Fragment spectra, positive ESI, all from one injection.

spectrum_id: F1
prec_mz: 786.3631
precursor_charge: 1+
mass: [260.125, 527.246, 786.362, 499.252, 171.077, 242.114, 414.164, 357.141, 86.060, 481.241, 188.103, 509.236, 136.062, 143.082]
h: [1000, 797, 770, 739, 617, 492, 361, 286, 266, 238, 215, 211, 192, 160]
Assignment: Small ions: 171.077 C7H11N2O3+, 143.082 C6H11N2O2+, 136.062 C5H6N5+, 86.060 C4H8NO+. No confident formula. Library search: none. Elutes at 156 s.

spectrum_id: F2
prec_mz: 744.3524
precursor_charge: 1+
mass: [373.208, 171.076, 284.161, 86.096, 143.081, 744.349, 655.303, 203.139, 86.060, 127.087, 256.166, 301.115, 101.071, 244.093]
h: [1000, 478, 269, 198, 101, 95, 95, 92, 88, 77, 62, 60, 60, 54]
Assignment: Best ion formula, uncertain: C30H50N9O13+. Estimated probability 0.58. Elutes at 155 s.
Annotated peaks: 86.060 C4H8NO+; 86.096 C5H12N+; 101.071 C4H9N2O+; 127.087 C6H11N2O+; 143.081 C6H11N2O2+; 171.076 C7H11N2O3+; 203.139 C9H19N2O3+; 244.093 C9H14N3O5+; 256.166 C12H22N3O3+; 655.303 C27H43N8O11+; 744.349 C30H50N9O13+ precursor

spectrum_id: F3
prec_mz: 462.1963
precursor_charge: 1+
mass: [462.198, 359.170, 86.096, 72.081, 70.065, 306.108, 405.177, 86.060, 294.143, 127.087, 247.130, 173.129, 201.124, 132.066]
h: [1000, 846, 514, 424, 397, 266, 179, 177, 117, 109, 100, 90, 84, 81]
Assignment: Small ions: 173.129 C8H17N2O2+, 132.066 C5H10NO3+, 127.087 C6H11N2O+, 86.096 C5H12N+, 86.060 C4H8NO+, 72.081 C4H10N+, 70.065 C4H8N+. No confident formula. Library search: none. Elutes at 157 s.

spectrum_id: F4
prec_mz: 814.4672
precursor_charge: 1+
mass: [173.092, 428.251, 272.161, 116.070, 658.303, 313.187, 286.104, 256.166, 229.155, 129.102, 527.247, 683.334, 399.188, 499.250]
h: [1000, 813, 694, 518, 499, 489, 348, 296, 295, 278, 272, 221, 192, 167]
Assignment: Ion C36H64N9O12+, likely [2M+NH4]+ of C18H30N4O6; structure open. Another ion of the same compound would help confirm this. Estimated probability 0.88. Elutes at 166 s.
Annotated peaks: 116.070 C5H10NO2+; 129.102 C6H13N2O+; 173.092 C7H13N2O3+; 229.155 C11H21N2O3+; 256.166 C12H22N3O3+; 658.303 C27H44N7O12+; 683.334 C29H47N8O11+

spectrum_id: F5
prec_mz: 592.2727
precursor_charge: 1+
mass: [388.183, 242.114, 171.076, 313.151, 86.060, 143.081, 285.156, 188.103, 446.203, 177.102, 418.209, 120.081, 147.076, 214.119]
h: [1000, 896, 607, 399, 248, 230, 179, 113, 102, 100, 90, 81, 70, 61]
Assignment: Ion C26H38N7O9+, likely [M+H]+ of C26H37N7O9; structure open. Estimated probability 0.82. Elutes at 155 s.
Ranked candidates for C26H37N7O9 [M+H]+: 15% CC(NC(=O)CNC(=O)C1CC(O)CN1C(=O)C(Cc1ccccc1)NC(=O)CN)C(=O)NC(C)C(=O)NCC(=O)O (in silico); 85% not listed
Annotated peaks: 86.060 C4H8NO+; 120.081 C8H10N+; 143.081 C6H11N2O2+; 147.076 C5H11N2O3+; 171.076 C7H11N2O3+; 177.102 C10H13N2O+; 188.103 C7H14N3O3+; 214.119 C9H16N3O3+; 242.114 C10H16N3O4+; 285.156 C12H21N4O4+; 313.151 C13H21N4O5+; 388.183 C15H26N5O7+; 446.203 C21H28N5O6+

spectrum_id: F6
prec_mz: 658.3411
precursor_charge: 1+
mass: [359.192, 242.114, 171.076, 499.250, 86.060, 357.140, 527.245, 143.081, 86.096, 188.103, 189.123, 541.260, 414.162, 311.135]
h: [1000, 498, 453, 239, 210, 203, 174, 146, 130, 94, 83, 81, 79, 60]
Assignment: Small ions: 171.076 C7H11N2O3+, 143.081 C6H11N2O2+, 86.096 C5H12N+, 86.060 C4H8NO+. No confident formula. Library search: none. Elutes at 158 s.

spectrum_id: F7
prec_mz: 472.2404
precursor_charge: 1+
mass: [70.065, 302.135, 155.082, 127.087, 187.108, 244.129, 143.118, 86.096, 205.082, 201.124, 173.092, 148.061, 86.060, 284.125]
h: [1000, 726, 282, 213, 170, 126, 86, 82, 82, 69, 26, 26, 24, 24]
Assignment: Ion C20H34N5O8+, likely [M+H]+ of C20H33N5O8; structure open. This scan alone may not settle the call. Estimated probability 0.72. Elutes at 160 s.
Annotated peaks: 70.065 C4H8N+; 86.096 C5H12N+; 127.087 C6H11N2O+; 143.118 C7H15N2O+; 155.082 C7H11N2O2+; 187.108 C8H15N2O3+; 201.124 C9H17N2O3+; 205.082 C7H13N2O5+; 244.129 C10H18N3O4+; 302.135 C12H20N3O6+

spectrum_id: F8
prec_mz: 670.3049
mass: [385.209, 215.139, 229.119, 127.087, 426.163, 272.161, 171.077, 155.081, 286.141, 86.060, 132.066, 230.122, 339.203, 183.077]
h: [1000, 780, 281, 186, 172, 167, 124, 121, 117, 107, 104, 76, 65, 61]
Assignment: Small ions: 171.077 C7H11N2O3+, 155.081 C7H11N2O2+, 132.066 C5H10NO3+, 127.087 C6H11N2O+, 86.060 C4H8NO+. No confident formula. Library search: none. Elutes at 153 s.

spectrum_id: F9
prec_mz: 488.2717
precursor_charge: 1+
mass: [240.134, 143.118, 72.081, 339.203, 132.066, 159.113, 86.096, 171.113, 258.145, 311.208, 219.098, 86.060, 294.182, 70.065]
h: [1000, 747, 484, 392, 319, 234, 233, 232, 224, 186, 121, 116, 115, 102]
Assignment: Ion C21H38N5O8+, likely [M+H]+ of C21H37N5O8; structure open. Estimated probability 0.80. Elutes at 162 s.
Annotated peaks: 70.065 C4H8N+; 72.081 C4H10N+; 86.060 C4H8NO+; 86.096 C5H12N+; 132.066 C5H10NO3+; 143.118 C7H15N2O+; 159.113 C7H15N2O2+; 171.113 C8H15N2O2+; 219.098 C8H15N2O5+; 240.134 C11H18N3O3+; 258.145 C11H20N3O4+; 294.182 C15H24N3O3+; 311.208 C15H27N4O3+

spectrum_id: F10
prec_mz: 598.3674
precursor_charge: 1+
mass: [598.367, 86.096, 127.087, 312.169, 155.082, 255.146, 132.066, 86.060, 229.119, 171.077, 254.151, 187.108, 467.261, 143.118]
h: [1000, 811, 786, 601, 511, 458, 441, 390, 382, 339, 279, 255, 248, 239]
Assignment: Small ions: 171.077 C7H11N2O3+, 155.082 C7H11N2O2+, 143.118 C7H15N2O+, 132.066 C5H10NO3+, 127.087 C6H11N2O+, 86.096 C5H12N+, 86.060 C4H8NO+. No confident formula. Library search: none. Elutes at 153 s.

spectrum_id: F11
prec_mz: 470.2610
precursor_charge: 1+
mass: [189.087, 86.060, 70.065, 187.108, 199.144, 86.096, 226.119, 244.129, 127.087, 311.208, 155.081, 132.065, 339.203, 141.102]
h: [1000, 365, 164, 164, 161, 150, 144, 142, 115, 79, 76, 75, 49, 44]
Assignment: Ion C21H36N5O7+, likely [M+H]+ of C21H35N5O7; structure open. Estimated probability 0.88. Elutes at 163 s.
Annotated peaks: 70.065 C4H8N+; 86.060 C4H8NO+; 86.096 C5H12N+; 127.087 C6H11N2O+; 132.065 C5H10NO3+; 141.102 C7H13N2O+; 155.081 C7H11N2O2+; 187.108 C8H15N2O3+; 189.087 C7H13N2O4+; 199.144 C10H19N2O2+; 226.119 C10H16N3O3+; 244.129 C10H18N3O4+; 311.208 C15H27N4O3+; 339.203 C16H27N4O4+

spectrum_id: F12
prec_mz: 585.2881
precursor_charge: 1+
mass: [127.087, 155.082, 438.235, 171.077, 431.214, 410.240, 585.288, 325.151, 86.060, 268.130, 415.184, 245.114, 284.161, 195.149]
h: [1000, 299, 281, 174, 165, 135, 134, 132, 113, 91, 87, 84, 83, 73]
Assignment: Ion C25H41N6O10+, likely [M+H]+ of C25H40N6O10; structure open. Class: Polypeptides. This scan alone may not settle the call. Estimated probability 0.88. Elutes at 155 s.
Annotated peaks: 86.060 C4H8NO+; 127.087 C6H11N2O+; 155.082 C7H11N2O2+; 171.077 C7H11N2O3+; 195.149 C11H19N2O+; 268.130 C12H18N3O4+; 284.161 C13H22N3O4+; 325.151 C14H21N4O5+; 410.240 C19H32N5O5+; 431.214 C18H31N4O8+; 585.288 C25H41N6O10+ precursor

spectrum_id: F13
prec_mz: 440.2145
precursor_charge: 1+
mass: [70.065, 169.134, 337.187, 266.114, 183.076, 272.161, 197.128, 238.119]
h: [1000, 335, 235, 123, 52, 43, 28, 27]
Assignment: Best ion formula, uncertain: C19H30N5O7+. The call may need more than this one scan. Estimated probability 0.58. Elutes at 157 s.
Ranked candidates for C19H29N5O7 [M+H]+: 38% NCC(=O)N1CCCC1C(=O)N1CC(O)CC1C(=O)NCC(=O)N1CCCC1C(=O)O; 62% not listed
Annotated peaks: 70.065 C4H8N+; 169.134 C9H17N2O+; 183.076 C8H11N2O3+; 266.114 C12H16N3O4+; 272.161 C12H22N3O4+; 337.187 C16H25N4O4+

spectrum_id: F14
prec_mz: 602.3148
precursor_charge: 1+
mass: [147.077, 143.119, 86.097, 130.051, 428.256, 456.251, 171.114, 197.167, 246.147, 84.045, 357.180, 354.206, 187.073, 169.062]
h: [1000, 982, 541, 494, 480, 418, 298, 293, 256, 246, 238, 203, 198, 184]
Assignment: Small ions: 86.097 C5H12N+, 84.045 C4H6NO+. No confident formula. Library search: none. Elutes at 165 s.

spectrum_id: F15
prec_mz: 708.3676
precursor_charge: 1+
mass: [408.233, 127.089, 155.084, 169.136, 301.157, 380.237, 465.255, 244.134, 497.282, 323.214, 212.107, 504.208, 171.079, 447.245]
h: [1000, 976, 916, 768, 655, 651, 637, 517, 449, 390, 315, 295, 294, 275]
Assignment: Ion C31H50N9O10+, likely [M+H]+ of C31H49N9O10; structure open. This scan alone may not settle the call. Estimated probability 0.75. Elutes at 159 s.
Annotated peaks: 212.107 C14H14NO+; 244.134 C15H18NO2+; 323.214 C10H27N8O4+; 465.255 C19H37N4O9+

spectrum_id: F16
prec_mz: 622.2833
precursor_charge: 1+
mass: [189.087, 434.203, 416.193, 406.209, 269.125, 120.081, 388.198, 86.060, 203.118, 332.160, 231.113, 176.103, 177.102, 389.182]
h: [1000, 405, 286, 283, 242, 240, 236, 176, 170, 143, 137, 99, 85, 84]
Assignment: Small ions: 120.081 C8H10N+, 86.060 C4H8NO+. No confident formula. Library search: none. Elutes at 159 s.

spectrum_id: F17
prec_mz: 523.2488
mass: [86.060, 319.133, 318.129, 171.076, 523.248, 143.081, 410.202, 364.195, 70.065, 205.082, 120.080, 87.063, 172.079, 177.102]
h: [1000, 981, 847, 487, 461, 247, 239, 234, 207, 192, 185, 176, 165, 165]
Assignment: Small ions: 171.076 C7H11N2O3+, 143.081 C6H11N2O2+, 120.080 C8H10N+, 86.060 C4H8NO+, 70.065 C4H8N+. No confident formula. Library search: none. Elutes at 156 s.

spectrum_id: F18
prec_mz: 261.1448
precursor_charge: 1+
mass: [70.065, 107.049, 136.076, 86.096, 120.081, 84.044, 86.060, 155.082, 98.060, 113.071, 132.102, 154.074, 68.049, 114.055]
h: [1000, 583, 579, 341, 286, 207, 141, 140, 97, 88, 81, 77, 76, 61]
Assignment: Tentatively gamma-Glutamylleucine, CC(C)CC(NC(=O)CCC(N)C(=O)O)C(=O)O or a related isomer (C11H20N2O5, [M+H]+). Class: Carboxylic acids and derivatives. Estimated probability 0.67. Elutes at 158 s.
Ranked candidates for C11H20N2O5 [M+H]+: 22% gamma-Glutamylleucine, CC(C)CC(NC(=O)CCC(N)C(=O)O)C(=O)O; 5% gamma-Glu-Ile, CCC(C)C(NC(=O)CCC(N)C(=O)O)C(=O)O; 73% not listed
Annotated peaks: 68.049 C4H6N+; 70.065 C4H8N+; 84.044 C4H6NO+; 86.060 C4H8NO+; 86.096 C5H12N+; 98.060 C5H8NO+; 107.049 C7H7O+; 113.071 C5H9N2O+; 114.055 C5H8NO2+; 120.081 C8H10N+; 132.102 C6H14NO2+; 136.076 C8H10NO+; 155.082 C7H11N2O2+

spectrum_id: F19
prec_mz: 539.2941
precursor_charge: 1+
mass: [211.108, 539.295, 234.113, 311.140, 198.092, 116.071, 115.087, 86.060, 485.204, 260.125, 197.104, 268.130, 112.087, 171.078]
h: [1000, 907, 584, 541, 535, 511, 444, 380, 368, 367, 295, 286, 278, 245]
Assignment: Ion C23H39N8O7+, likely [M+H]+ of C23H38N8O7; structure open. Class: Polypeptides. This scan alone may not settle the call. Estimated probability 0.87. Elutes at 161 s.
Annotated peaks: 86.060 C4H8NO+; 112.087 C5H10N3+; 115.087 C5H11N2O+; 116.071 C5H10NO2+; 197.104 C8H13N4O2+; 198.092 C13H12NO+; 211.108 C10H15N2O3+; 234.113 C13H16NO3+; 539.295 C23H39N8O7+ precursor

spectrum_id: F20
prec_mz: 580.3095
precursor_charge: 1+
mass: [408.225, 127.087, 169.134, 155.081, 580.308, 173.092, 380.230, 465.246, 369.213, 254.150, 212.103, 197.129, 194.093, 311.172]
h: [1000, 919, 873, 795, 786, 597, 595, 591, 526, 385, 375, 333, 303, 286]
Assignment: Best ion formula, uncertain: C26H42N7O8+. Another ion of the same compound would help confirm this. Estimated probability 0.65. Elutes at 169 s.
Annotated peaks: 127.087 C6H11N2O+; 155.081 C7H11N2O2+; 169.134 C9H17N2O+; 173.092 C7H13N2O3+; 194.093 C9H12N3O2+; 197.129 C10H17N2O2+; 212.103 C9H14N3O3+; 254.150 C12H20N3O3+; 311.172 C14H23N4O4+; 369.213 C17H29N4O5+; 380.230 C18H30N5O4+; 408.225 C19H30N5O5+; 465.246 C21H33N6O6+; 580.308 C26H42N7O8+ precursor

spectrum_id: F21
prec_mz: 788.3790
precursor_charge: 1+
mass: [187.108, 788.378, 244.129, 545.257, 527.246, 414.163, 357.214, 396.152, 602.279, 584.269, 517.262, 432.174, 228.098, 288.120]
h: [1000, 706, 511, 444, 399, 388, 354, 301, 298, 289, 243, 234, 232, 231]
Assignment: No confident formula. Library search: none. Elutes at 167 s.

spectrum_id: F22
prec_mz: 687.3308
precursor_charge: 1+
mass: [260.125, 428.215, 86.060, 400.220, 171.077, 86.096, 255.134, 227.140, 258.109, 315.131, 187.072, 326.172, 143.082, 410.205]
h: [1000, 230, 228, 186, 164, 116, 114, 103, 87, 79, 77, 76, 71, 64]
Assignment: Small ions: 171.077 C7H11N2O3+, 143.082 C6H11N2O2+, 86.096 C5H12N+, 86.060 C4H8NO+. No confident formula. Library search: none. Elutes at 165 s.

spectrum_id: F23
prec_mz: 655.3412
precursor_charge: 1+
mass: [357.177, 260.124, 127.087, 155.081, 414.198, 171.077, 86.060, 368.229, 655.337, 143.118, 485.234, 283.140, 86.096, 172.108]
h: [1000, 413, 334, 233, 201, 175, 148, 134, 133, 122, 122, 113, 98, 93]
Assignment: Best ion formula, uncertain: C28H47N8O10+. Estimated probability 0.58. Elutes at 159 s.
Annotated peaks: 86.060 C4H8NO+; 86.096 C5H12N+; 127.087 C6H11N2O+; 143.118 C7H15N2O+; 155.081 C7H11N2O2+; 171.077 C7H11N2O3+; 172.108 C7H14N3O2+; 260.124 C10H18N3O5+; 414.198 C17H28N5O7+; 485.234 C20H33N6O8+; 655.337 C28H47N8O10+ precursor

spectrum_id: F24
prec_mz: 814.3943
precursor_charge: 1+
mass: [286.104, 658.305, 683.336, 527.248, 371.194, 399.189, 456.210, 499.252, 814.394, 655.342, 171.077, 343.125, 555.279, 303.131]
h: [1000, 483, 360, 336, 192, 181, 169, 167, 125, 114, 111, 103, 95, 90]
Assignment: Small ions: 171.077 C7H11N2O3+. No confident formula. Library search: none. Elutes at 168 s.

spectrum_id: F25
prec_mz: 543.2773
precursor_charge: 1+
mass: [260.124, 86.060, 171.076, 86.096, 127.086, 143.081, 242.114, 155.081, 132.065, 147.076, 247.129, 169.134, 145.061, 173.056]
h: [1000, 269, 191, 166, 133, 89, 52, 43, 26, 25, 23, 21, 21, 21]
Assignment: Best ion formula, uncertain: C23H39N6O9+. Another ion of the same compound would help confirm this. Estimated probability 0.75. Elutes at 155 s.
Annotated peaks: 86.060 C4H8NO+; 86.096 C5H12N+; 127.086 C6H11N2O+; 143.081 C6H11N2O2+; 155.081 C7H11N2O2+; 171.076 C7H11N2O3+; 242.114 C10H16N3O4+; 260.124 C10H18N3O5+

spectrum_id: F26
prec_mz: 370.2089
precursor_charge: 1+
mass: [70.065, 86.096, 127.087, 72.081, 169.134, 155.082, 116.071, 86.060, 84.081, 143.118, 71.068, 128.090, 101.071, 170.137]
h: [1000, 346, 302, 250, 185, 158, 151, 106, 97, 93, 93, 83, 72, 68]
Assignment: Best ion formula, uncertain: C16H28N5O5+. The call may need more than this one scan. Estimated probability 0.64. Elutes at 157 s.
Annotated peaks: 70.065 C4H8N+; 72.081 C4H10N+; 84.081 C5H10N+; 86.060 C4H8NO+; 86.096 C5H12N+; 101.071 C4H9N2O+; 116.071 C5H10NO2+; 127.087 C6H11N2O+; 143.118 C7H15N2O+; 155.082 C7H11N2O2+; 169.134 C9H17N2O+

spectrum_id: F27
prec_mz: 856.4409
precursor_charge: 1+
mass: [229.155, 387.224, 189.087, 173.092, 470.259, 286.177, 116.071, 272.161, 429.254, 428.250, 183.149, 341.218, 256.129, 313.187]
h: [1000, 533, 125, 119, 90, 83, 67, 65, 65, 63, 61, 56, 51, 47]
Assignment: Small ions: 173.092 C7H13N2O3+, 116.071 C5H10NO2+. No confident formula. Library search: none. Elutes at 166 s.

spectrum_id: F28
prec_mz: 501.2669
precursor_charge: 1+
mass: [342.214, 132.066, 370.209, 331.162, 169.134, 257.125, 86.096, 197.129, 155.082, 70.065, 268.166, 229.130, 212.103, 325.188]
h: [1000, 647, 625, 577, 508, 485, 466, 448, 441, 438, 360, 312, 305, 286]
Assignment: Ion C21H37N6O8+, likely [M+H]+ of C21H36N6O8; structure open. Estimated probability 0.81. Elutes at 154 s.
Annotated peaks: 70.065 C4H8N+; 86.096 C5H12N+; 132.066 C5H10NO3+; 155.082 C7H11N2O2+; 169.134 C9H17N2O+; 197.129 C10H17N2O2+; 212.103 C9H14N3O3+; 229.130 C9H17N4O3+; 257.125 C10H17N4O4+; 268.166 C13H22N3O3+; 325.188 C15H25N4O4+; 331.162 C13H23N4O6+; 342.214 C15H28N5O4+; 370.209 C16H28N5O5+

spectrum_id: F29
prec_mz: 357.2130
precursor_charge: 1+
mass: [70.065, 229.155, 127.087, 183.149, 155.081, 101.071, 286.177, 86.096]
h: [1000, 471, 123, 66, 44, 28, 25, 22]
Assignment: Tentatively CCC(C)C(NC(=O)C1CCCN1C(=O)CNC(=O)C(C)N)C(=O)O or a related isomer (C16H28N4O5, [M+H]+). Class: Polypeptides. Estimated probability 0.52. Elutes at 164 s.
Ranked candidates for C16H28N4O5 [M+H]+: 12% CCC(C)C(NC(=O)C1CCCN1C(=O)CNC(=O)C(C)N)C(=O)O; 3% CC(C)CC(NC(=O)C1CCCN1C(=O)CNC(=O)C(C)N)C(=O)O (in silico); 85% not listed
Annotated peaks: 70.065 C4H8N+; 127.087 C6H11N2O+; 155.081 C7H11N2O2+; 183.149 C10H19N2O+; 229.155 C11H21N2O3+

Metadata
Organism or sample type: Burkholderia
Mass spectrometer: Orbitrap ID-X
Sample: extract: methanol pellet extraction; medium: 2S4G; method: Orbitrap ID-X LC-MS/MS
Dataset: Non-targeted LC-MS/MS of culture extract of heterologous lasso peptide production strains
Tags: Lasso Peptides, Heterologous Production, Natural Products
Repository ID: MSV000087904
